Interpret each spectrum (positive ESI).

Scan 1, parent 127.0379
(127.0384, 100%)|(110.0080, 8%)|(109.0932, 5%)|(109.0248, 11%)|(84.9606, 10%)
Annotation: Reads as inorganic or metal-containing ion. A better scan would help confirm this. Confidence 0.78. Retention time: 1.7 min.

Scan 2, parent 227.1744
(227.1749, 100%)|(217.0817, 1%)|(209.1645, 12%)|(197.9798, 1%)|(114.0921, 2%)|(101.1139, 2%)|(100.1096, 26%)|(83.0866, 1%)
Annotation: Ion formula C12H23N2O2+; adduct and structure open. A better scan would help confirm this. Retention time: 1.6 min.

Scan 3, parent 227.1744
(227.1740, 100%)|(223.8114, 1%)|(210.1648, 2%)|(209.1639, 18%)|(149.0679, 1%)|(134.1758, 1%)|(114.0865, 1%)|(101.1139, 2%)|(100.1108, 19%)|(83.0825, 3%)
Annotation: Ion C12H23N2O2+, likely [M+H]+ of C12H22N2O2; structure open. A better scan would help confirm this. Confidence 0.81. Retention time: 1.7 min.
Chance of each structure for C12H22N2O2 [M+H]+: 1,8-diazacyclotetradecane-2,7-dione, O=C1CCCCC(=O)NCCCCCCN1 (39%); something else (61%)
Peaks: 227.1740 precursor; 209.1639 C12H21N2O+ (loss of H2O); 100.1108 C6H14N+ (loss of C6H9NO2)

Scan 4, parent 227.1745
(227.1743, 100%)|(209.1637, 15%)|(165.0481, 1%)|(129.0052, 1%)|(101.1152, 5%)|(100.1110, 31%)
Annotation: Ion C12H23N2O2+, likely [M+H]+ of C12H22N2O2; structure open. A better scan would help confirm this. Confidence 0.79. Retention time: 1.6 min.
Chance of each structure for C12H22N2O2 [M+H]+: 1,8-diazacyclotetradecane-2,7-dione, O=C1CCCCC(=O)NCCCCCCN1 (13%); something else (87%)
Peaks: 227.1743 precursor; 209.1637 C12H21N2O+ (loss of H2O); 100.1110 C6H14N+ (loss of C6H9NO2)

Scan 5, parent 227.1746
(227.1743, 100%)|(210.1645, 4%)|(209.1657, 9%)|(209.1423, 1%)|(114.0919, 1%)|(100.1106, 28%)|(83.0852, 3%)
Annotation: Ion C12H23N2O2+, likely [M+H]+ of C12H22N2O2; structure open. A better scan would help confirm this. Confidence 0.81. Retention time: 1.6 min.
Chance of each structure for C12H22N2O2 [M+H]+: 1,8-diazacyclotetradecane-2,7-dione, O=C1CCCCC(=O)NCCCCCCN1 (39%); something else (61%)
Peaks: 227.1743 precursor; 100.1106 C6H14N+ (loss of C6H9NO2); 83.0852 C6H11+ (loss of C6H12N2O2)

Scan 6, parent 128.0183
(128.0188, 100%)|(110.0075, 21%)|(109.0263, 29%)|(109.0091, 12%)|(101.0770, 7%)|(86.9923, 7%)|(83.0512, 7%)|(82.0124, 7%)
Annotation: Precursor loses H2O to 110.0075, CH2O2 to 82.0124. Formula: undetermined. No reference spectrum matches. Retention time: 1.7 min.

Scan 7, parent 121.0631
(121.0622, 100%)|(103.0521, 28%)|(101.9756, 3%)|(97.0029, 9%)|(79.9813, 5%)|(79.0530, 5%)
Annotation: Precursor loses H2O to 103.0521, C2H2O to 79.0530. Small ions: 79.0530 C6H7+. Formula: undetermined. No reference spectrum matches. Retention time: 1.6 min.

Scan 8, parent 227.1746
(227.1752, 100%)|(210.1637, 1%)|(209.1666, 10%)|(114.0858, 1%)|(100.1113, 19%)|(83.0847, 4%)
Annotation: Ion C12H23N2O2+, likely [M+H]+ of C12H22N2O2; structure open. A better scan would help confirm this. Confidence 0.81. Retention time: 1.7 min.
Chance of each structure for C12H22N2O2 [M+H]+: 1,8-diazacyclotetradecane-2,7-dione, O=C1CCCCC(=O)NCCCCCCN1 (39%); something else (61%)
Peaks: 227.1752 precursor; 100.1113 C6H14N+ (loss of C6H9NO2); 83.0847 C6H11+ (loss of C6H12N2O2)

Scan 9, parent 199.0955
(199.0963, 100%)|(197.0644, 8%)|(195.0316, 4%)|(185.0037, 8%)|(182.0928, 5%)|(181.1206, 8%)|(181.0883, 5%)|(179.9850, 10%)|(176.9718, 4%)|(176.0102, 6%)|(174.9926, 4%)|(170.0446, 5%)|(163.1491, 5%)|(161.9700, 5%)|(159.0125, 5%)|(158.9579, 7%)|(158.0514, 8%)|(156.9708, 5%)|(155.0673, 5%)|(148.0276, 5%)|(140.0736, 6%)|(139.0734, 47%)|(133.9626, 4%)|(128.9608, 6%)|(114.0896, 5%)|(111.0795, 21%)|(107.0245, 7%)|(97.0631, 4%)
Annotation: Precursor loses C2H4O2 to 139.0734. Small ions: 111.0795 C7H11O+. Formula: undetermined. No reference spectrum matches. Retention time: 1.7 min.

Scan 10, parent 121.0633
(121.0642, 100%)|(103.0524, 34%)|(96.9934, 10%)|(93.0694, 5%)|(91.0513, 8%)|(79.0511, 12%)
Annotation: Ion formula probably C8H9O+. Retention time: 1.6 min.

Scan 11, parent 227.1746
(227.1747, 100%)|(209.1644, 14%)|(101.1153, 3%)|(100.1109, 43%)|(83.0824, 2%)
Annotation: Ion C12H23N2O2+, likely [M+H]+ of C12H22N2O2; structure open. A better scan would help confirm this. Confidence 0.79. Retention time: 1.6 min.
Chance of each structure for C12H22N2O2 [M+H]+: 1,8-diazacyclotetradecane-2,7-dione, O=C1CCCCC(=O)NCCCCCCN1 (13%); something else (87%)
Peaks: 227.1747 precursor; 100.1109 C6H14N+ (loss of C6H9NO2)

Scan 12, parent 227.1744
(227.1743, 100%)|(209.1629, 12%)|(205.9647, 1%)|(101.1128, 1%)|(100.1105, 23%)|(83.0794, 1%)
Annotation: Ion C12H23N2O2+, likely [M+H]+ of C12H22N2O2; structure open. A better scan would help confirm this. Confidence 0.79. Retention time: 1.6 min.
Chance of each structure for C12H22N2O2 [M+H]+: 1,8-diazacyclotetradecane-2,7-dione, O=C1CCCCC(=O)NCCCCCCN1 (13%); something else (87%)
Peaks: 227.1743 precursor; 209.1629 C12H21N2O+ (loss of H2O); 100.1105 C6H14N+ (loss of C6H9NO2)

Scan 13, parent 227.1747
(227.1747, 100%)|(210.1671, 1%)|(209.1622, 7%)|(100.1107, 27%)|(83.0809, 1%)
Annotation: Ion C12H23N2O2+, likely [M+H]+ of C12H22N2O2; structure open. A better scan would help confirm this. Confidence 0.81. Retention time: 1.7 min.
Chance of each structure for C12H22N2O2 [M+H]+: 1,8-diazacyclotetradecane-2,7-dione, O=C1CCCCC(=O)NCCCCCCN1 (39%); something else (61%)
Peaks: 227.1747 precursor; 100.1107 C6H14N+ (loss of C6H9NO2)

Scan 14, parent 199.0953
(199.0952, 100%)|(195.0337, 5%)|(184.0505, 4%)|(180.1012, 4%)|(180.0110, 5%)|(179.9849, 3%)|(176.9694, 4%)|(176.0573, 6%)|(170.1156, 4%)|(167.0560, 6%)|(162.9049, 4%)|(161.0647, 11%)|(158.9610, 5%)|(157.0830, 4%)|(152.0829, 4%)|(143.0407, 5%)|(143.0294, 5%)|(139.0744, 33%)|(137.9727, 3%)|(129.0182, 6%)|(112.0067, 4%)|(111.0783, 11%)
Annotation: Precursor loses C2H2O to 157.0830, C2H4O2 to 139.0744. Formula: undetermined. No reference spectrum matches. Retention time: 1.7 min.

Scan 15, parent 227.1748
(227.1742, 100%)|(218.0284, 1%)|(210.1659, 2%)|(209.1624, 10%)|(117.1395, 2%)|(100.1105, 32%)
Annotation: Ion C12H23N2O2+, likely [M+H]+ of C12H22N2O2; structure open. A better scan would help confirm this. Confidence 0.81. Retention time: 1.6 min.
Chance of each structure for C12H22N2O2 [M+H]+: 1,8-diazacyclotetradecane-2,7-dione, O=C1CCCCC(=O)NCCCCCCN1 (39%); something else (61%)
Peaks: 227.1742 precursor; 209.1624 C12H21N2O+ (loss of H2O); 100.1105 C6H14N+ (loss of C6H9NO2)

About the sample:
Study organism: Sediment community
Mass spectrometer: maXis
Study design: Standards and controls accompanying a study of the metabolome of Belizean sediment. The runs include pure compound standards, a resin blank and sediment extracts made with different solvents.
Sample metadata: method: maXis; material: sediment extract; extract: methanol
Title: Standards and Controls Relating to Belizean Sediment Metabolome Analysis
Tags: Sediment metabolome
